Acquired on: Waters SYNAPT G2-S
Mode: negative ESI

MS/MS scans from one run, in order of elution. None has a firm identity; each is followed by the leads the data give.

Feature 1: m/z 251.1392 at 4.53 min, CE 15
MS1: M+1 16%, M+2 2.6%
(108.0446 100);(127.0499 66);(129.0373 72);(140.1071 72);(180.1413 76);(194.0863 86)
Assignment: Composition C13H19N2O3-; not identified further. This ion alone may not settle the call.

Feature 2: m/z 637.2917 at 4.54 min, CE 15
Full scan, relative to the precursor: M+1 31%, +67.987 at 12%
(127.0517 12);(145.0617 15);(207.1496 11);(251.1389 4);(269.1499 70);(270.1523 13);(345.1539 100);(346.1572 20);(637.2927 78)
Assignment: Formula candidates: C39H42FN2O3S- (score 0.32, explains 100%); C36H43F2N2O4S- (score 0.28, explains 100%). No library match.

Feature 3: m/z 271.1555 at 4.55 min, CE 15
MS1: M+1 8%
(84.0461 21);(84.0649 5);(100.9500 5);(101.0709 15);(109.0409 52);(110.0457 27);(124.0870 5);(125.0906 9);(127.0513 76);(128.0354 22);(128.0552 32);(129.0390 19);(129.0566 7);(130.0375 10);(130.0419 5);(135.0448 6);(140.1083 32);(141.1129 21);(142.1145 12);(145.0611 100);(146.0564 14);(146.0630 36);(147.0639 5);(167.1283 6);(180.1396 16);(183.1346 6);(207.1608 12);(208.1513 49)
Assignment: Precursor loses C5H7NO3 to 142.1145. No confident formula. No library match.

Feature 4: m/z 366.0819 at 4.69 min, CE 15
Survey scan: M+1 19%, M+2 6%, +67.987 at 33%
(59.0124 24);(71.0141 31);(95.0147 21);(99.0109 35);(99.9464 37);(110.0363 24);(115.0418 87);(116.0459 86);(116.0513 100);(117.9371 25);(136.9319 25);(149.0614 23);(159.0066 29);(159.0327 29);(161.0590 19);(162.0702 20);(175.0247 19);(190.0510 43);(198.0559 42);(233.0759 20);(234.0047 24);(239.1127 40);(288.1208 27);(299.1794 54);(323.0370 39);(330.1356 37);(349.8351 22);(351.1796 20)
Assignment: Precursor loses C6H8O6 to 190.0510. No confident formula. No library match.

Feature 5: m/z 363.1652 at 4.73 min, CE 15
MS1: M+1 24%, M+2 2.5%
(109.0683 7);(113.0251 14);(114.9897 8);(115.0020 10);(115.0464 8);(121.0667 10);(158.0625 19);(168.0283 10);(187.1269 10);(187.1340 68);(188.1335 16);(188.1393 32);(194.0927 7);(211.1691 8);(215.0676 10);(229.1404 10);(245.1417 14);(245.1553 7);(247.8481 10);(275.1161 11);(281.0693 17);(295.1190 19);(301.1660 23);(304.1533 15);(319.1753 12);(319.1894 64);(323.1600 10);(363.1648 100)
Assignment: Ion formula probably C16H27O9-. This ion alone may not settle the call.

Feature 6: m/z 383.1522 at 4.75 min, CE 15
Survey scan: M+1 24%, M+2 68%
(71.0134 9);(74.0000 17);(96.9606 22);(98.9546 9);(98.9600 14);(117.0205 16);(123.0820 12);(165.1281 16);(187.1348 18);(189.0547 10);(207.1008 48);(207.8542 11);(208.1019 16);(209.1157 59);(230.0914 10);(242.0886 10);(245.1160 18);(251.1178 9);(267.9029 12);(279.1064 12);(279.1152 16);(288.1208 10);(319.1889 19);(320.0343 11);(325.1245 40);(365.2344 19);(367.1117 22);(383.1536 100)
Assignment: Composition C19H27O6S-; not identified further. A better scan would help confirm this.

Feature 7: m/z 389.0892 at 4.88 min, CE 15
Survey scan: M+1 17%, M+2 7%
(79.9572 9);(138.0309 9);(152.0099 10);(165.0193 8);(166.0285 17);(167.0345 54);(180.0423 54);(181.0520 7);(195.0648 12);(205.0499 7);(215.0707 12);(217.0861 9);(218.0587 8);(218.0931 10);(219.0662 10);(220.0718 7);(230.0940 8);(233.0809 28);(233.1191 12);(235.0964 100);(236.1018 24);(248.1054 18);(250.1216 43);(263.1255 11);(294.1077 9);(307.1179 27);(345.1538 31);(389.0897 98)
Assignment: Ion C16H21O9S-, likely [M-H]- of C16H22O9S; structure open. Estimated probability 0.71.
Candidates for C16H22O9S [M-H]-, with the chance of each: COc1c(O)c(C)c(CC=C(C)CCC(=O)O)c(OS(=O)(=O)O)c1OC: 10%; other: 90%
Fragment ions: 389.0897 precursor; 307.1179 C16H19O6- loss of H2O3S; 235.0964 C13H15O4-; 233.1191 C14H17O3-; 233.0809 C13H13O4-; 219.0662 C12H11O4-; 217.0861 C13H13O3-; 215.0707 C13H11O3-; 205.0499 C11H9O4-; 195.0648 C10H11O4-; 181.0520 C9H9O4-; 167.0345 C8H7O4-; 165.0193 C8H5O4-

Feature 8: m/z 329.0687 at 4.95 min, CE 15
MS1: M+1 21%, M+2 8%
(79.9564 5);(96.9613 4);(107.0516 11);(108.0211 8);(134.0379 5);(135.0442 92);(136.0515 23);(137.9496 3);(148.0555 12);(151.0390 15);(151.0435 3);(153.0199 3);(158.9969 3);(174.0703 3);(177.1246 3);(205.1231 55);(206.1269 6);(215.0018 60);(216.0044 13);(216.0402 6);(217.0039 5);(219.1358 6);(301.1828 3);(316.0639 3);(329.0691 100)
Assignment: Ion C14H17O7S-, likely [M-H]- of C14H18O7S; structure open. Estimated probability 0.84.
Candidates for C14H18O7S [M-H]-, with the chance of each: delta-CEHC sulfate, Cc1cc(OS(=O)(=O)O)cc2c1OC(C)(CCC(=O)O)CC2: 47%; other: 53%
Fragment ions: 329.0691 precursor; 215.0018 C8H7O5S-; 205.1231 C13H17O2-; 151.0390 C8H7O3-; 135.0442 C8H7O2-; 107.0516 C7H7O-; 96.9613 HO4S-

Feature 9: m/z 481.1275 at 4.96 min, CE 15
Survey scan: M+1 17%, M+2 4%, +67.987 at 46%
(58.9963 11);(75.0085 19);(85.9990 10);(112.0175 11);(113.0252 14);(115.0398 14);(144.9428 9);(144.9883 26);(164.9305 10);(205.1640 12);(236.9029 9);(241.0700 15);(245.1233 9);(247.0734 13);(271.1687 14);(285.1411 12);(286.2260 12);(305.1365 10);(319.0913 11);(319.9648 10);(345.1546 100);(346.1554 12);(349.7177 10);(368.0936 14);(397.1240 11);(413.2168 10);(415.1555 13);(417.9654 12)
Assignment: Formula candidates: C21H25N2O9S- (score 0.15, explains 87%). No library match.

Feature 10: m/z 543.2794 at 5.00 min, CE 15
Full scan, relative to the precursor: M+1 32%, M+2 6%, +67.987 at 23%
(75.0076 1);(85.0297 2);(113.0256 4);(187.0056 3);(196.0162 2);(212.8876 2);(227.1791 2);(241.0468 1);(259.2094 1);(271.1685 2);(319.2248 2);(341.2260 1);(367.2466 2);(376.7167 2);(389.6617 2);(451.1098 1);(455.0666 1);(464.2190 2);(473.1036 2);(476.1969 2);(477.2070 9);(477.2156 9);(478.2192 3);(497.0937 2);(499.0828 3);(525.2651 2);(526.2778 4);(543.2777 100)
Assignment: Precursor loses C6H8O6 to 367.2466. Formula candidates: C29H37F2N4O4- (score 0.10, explains 66%). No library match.

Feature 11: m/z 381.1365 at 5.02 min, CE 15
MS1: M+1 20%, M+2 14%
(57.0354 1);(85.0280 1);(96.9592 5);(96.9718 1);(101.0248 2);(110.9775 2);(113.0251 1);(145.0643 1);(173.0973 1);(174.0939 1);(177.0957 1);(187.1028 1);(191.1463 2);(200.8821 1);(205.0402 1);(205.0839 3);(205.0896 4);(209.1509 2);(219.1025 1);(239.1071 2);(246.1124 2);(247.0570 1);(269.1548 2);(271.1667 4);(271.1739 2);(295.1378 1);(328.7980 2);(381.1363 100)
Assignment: Precursor loses C3H2O3 to 295.1378. No confident formula. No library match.

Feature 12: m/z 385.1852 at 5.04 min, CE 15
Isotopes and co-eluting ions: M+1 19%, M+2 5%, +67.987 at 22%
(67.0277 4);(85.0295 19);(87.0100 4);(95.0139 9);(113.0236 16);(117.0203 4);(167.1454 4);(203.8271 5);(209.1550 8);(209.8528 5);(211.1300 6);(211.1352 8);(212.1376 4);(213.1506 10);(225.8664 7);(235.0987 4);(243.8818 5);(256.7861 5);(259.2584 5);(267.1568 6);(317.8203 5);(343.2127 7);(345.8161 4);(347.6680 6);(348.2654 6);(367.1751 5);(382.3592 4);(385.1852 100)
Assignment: Precursor loses H2O to 367.1751, C6H8O6 to 209.1550. Formula candidates: C14H29N2O10- (score 0.11, explains 56%). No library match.

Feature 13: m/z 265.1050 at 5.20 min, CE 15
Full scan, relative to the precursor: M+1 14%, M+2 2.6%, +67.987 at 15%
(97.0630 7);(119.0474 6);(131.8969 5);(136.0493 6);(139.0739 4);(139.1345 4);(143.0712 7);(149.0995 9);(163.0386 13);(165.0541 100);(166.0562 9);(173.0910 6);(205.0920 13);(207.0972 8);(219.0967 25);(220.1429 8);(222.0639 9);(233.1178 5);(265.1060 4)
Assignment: Ion formula probably C12H18NaO5-. This ion alone may not settle the call. Estimated probability 0.80.
Fragment ions: 265.1060 precursor; 165.0541 C7H10NaO3-; 163.0386 C7H8NaO3-; 143.0712 C7H11O3-; 139.0739 C6H12NaO2-; 119.0474 C6H8NaO-; 97.0630 C4H10NaO-

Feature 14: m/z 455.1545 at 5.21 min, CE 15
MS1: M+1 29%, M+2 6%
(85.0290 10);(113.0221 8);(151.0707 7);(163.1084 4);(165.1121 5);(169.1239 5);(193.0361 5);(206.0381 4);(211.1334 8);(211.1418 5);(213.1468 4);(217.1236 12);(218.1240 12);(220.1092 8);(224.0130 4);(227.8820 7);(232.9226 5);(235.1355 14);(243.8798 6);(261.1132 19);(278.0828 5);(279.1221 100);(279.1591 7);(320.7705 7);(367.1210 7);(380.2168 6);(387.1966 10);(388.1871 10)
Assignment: Ion formula probably C21H27O11-. Estimated probability 0.63.
Fragment ions: 279.1591 C16H23O4-; 279.1221 C15H19O5-; 261.1132 C15H17O4-; 235.1355 C14H19O3-; 217.1236 C14H17O2-; 211.1334 C12H19O3-; 193.0361 C6H9O7-; 169.1239 C10H17O2-; 165.1121 C7H17O4-; 85.0290 C4H5O2-

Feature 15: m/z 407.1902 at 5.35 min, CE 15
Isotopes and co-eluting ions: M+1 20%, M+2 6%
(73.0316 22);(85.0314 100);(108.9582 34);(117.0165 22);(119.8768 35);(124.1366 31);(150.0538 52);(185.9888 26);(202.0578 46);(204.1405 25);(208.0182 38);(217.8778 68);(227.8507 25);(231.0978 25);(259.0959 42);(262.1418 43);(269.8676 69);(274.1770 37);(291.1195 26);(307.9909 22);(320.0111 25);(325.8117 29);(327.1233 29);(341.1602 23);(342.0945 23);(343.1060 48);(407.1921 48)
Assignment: Ion formula probably C18H31O10-. A better scan would help confirm this. Much of the strong signal is not assigned to this ion.

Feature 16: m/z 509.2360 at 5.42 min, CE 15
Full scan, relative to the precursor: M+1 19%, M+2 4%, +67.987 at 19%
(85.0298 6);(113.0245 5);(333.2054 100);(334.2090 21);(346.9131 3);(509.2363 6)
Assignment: Precursor loses C6H8O6 to 333.2054. Formula candidates: C21H37N2O12- (score 0.19, explains 73%). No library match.

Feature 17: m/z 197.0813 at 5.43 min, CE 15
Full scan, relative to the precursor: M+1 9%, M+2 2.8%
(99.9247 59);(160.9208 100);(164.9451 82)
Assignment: Composition C10H13O4-; not identified further. A better scan would help confirm this. Much of the strong signal is not assigned to this ion.

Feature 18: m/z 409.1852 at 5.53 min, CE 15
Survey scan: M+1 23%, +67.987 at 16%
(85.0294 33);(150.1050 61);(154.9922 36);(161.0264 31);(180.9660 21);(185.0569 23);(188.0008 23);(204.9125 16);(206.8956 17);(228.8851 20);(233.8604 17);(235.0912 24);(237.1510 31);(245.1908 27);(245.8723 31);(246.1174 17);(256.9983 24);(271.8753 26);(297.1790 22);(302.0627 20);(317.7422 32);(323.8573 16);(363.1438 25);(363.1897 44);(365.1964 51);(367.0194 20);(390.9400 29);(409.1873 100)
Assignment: Ion formula probably C21H29O8-. A better scan would help confirm this. Much of the strong signal is not assigned to this ion.

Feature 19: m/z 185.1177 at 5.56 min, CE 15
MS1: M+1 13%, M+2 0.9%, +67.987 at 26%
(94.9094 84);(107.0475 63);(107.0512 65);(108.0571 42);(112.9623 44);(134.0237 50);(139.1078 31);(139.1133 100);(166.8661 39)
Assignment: Ion formula probably C10H17O3-. Much of the strong signal is not assigned to this ion.
